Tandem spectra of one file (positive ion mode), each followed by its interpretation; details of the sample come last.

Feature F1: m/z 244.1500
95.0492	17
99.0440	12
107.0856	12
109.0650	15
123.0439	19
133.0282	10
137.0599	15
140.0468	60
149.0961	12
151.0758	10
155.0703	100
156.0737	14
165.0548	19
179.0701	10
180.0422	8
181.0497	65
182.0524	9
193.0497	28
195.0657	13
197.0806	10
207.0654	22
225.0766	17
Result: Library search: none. Formula: undetermined. Small ions: 109.0650 C7H9O+. Eluted at 84 s.

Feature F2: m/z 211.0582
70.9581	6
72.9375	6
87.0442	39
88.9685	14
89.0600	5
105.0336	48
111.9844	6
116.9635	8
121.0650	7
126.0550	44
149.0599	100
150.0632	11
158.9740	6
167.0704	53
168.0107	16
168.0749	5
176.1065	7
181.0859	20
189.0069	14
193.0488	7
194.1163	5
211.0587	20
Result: Ion formula C8H12NaO5+; adduct and structure open. Another ion of the same compound would help confirm this. Much of the strong signal is not assigned to this ion. Eluted at 32 s.

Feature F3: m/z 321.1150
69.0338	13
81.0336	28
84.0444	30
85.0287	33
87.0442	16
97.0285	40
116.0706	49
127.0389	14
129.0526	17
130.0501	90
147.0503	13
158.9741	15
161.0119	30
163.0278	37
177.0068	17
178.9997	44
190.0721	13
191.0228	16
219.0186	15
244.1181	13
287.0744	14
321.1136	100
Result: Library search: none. Formula: undetermined. Small ions: 116.0706 C5H10NO2+, 87.0442 C4H7O2+, 85.0287 C4H5O2+, 84.0444 C4H6NO+, 81.0336 C5H5O+, 69.0338 C4H5O+. Eluted at 22 s.

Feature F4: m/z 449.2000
85.0290	1	C4H5O2+
97.0285	1	C5H5O2+
99.0438	2	C5H7O2+
99.0803	1	C6H11O+
109.0650	1	C7H9O+
123.0437	1	C7H7O2+
124.0392	2
127.0392	1	C6H7O3+
140.0678	1
149.0955	1	C10H13O+
151.0386	1	C8H7O3+
177.0671	2
181.0494	11	C9H9O4+
183.0652	1	C9H11O4+
185.0811	1	C9H13O4+
207.1009	1	C12H15O3+
253.1436	1	C14H21O4+
267.1546	1
268.0834	1
317.1559	4
318.1584	1
449.1994	100	precursor
Result: Ion formula probably C20H33O11+. A better scan would help confirm this. Eluted at 121 s.

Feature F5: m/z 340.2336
70.0655	7
73.0288	11	C3H5O2+
74.0968	8
83.0494	29	C5H7O+
85.0285	7	C4H5O2+
87.0441	56	C4H7O2+
89.0598	48	C4H9O2+
101.0598	100	C5H9O2+
102.0548	6
112.0879	5
129.0546	23	C6H9O3+
131.0702	18	C6H11O3+
133.0859	22	C6H13O3+
139.0388	17	C7H7O3+
177.1118	6	C8H17O4+
195.1229	36	C8H19O5+
219.1232	33
251.1254	8
259.1539	28	C13H23O5+ loss of C2H11NO2
277.1654	21	C13H25O6+ loss of C2H9NO
321.1299	8
323.1453	10
Result: Ion formula probably C15H34NO7+. Eluted at 99 s.

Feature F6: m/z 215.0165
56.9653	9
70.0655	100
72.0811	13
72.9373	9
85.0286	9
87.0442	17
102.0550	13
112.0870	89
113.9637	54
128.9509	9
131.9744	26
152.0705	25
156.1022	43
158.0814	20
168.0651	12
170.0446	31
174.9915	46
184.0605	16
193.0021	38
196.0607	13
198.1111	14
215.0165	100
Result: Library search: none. Formula: undetermined. Small ions: 87.0442 C4H7O2+, 85.0286 C4H5O2+. Eluted at 22 s.

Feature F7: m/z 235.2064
57.0705	23	C4H9+
90.9767	8
95.0491	10	C6H7O+
95.0855	33	C7H11+
107.0856	9	C8H11+
109.0649	7	C7H9O+
109.1011	10	C8H13+
135.0805	6	C9H11O+
153.0907	17
155.1069	26
173.0813	6
173.1163	8
175.1479	8	C13H19+ loss of C3H8O
177.0554	17
177.1643	16	C13H21+ loss of C3H6O
179.1068	24
191.1800	8	C14H23+ loss of C2H4O
210.9504	11
211.9399	6
217.1069	20
217.1954	54	C16H25+ loss of H2O
235.2056	100	precursor
Result: Ion formula probably C16H27O+. Eluted at 73 s.

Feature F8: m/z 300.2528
71.0496	7	C4H7O+
81.0702	7	C6H9+
83.0493	8	C5H7O+
89.0599	14
93.0701	7	C7H9+
95.0856	9	C7H11+
99.0442	17	C5H7O2+
105.0337	100	C7H5O+
106.0370	7
107.0857	6	C8H11+
109.0650	9	C7H9O+
109.1013	6	C8H13+
117.0548	16	C5H9O3+
123.0806	7	C8H11O+
125.0962	10	C8H13O+
127.1119	6	C8H15O+
133.0860	7
143.1068	15	C8H15O2+
149.0600	53
177.0549	27
269.0803	7
283.1540	7
Result: Ion formula probably C17H34NO3+. Eluted at 171 s.

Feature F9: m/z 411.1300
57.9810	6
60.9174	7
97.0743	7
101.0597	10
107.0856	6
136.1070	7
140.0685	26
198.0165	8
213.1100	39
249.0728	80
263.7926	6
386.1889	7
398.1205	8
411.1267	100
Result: Ion formula probably C19H23O10+. A better scan would help confirm this. Eluted at 86 s.

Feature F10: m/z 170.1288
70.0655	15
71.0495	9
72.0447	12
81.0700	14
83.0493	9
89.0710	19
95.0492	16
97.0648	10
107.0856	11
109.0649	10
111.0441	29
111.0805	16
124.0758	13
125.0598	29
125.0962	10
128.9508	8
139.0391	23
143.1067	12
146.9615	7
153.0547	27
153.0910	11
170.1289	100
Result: Ion formula probably C8H16N3O+. This spectrum alone may not be enough to confirm it. Eluted at 33 s.

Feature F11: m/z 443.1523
73.0286	5	C3H5O2+
81.9317	2
85.0287	2
89.0598	5	C4H9O2+
102.0918	2
133.0860	3
139.9622	2
140.0684	13
161.0214	4
173.0211	100	C8H6NaO3+
174.0249	5
185.0425	3
206.0547	17	C9H11NaO4+•
225.1103	5	C10H18NaO4+
243.1201	3
247.1337	3
265.1434	11	C15H21O4+
281.1006	3
293.0628	5	C12H14NaO7+
395.8045	2
443.1514	87	precursor
Result: Likely formula C18H28O11 ([M+Na]+, ion C18H28NaO11+). Eluted at 93 s.

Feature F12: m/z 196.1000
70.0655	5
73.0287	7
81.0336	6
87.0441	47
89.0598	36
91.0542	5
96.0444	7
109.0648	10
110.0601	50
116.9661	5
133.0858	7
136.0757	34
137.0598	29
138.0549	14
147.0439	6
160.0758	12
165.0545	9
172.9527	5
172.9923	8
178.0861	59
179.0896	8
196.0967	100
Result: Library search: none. Formula: undetermined. Small ions: 89.0598 C4H9O2+. Eluted at 25 s.

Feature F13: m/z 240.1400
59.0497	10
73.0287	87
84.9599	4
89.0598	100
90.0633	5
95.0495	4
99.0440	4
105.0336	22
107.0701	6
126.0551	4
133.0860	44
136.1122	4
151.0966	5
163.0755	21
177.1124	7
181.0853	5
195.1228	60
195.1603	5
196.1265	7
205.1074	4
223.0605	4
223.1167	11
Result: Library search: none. Formula: undetermined. Small ions: 59.0497 C3H7O+. Eluted at 82 s.

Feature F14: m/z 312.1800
71.0495	45	C4H7O+
81.0701	43	C6H9+
93.0699	40	C7H9+
95.0856	51	C7H11+
97.0649	39	C6H9O+
99.0441	35	C5H7O2+
101.0598	62	C5H9O2+
105.0336	67	C7H5O+
107.0856	66	C8H11+
109.1014	34	C8H13+
121.1013	34	C9H13+
123.0805	53	C8H11O+
125.0597	49	C7H9O2+
125.0961	74	C8H13O+
127.1118	60	C8H15O+
149.0599	100	C9H9O2+
155.1068	45	C9H15O2+
156.0769	38
163.0755	49	C10H11O2+
237.0911	97
275.2000	46
295.1292	45
Result: Ion formula probably C16H26NO5+. Eluted at 159 s.

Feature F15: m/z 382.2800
57.0340	9	C3H5O+
59.0497	54	C3H7O+
69.0703	5	C5H9+
71.0496	6	C4H7O+
93.0699	6	C7H9+
95.0490	5	C6H7O+
95.0858	6	C7H11+
97.0649	15	C6H9O+
99.0443	7	C5H7O2+
105.0336	35	C7H5O+
107.0856	7	C8H11+
109.0648	5	C7H9O+
115.0755	74	C6H11O2+
117.0912	16	C6H13O2+
121.0285	8	C7H5O2+
123.0418	20
125.0963	5	C8H13O+
149.0599	100	C9H9O2+
150.0631	11
159.1176	5	C12H15+
165.0543	8	C9H9O3+
197.0596	18
Result: Likely formula C18H36O7 ([M+NH4]+, ion C18H40NO7+). Eluted at 164 s.

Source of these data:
Acquired on: Q Exactive
Study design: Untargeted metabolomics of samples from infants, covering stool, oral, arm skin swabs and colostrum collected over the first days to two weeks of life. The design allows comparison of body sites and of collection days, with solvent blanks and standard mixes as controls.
Run type: medium control
Extract: ethanol-water (9:1)
Method: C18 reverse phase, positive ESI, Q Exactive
Keywords: SEED, untargeted metabolomics, fecal
Accession: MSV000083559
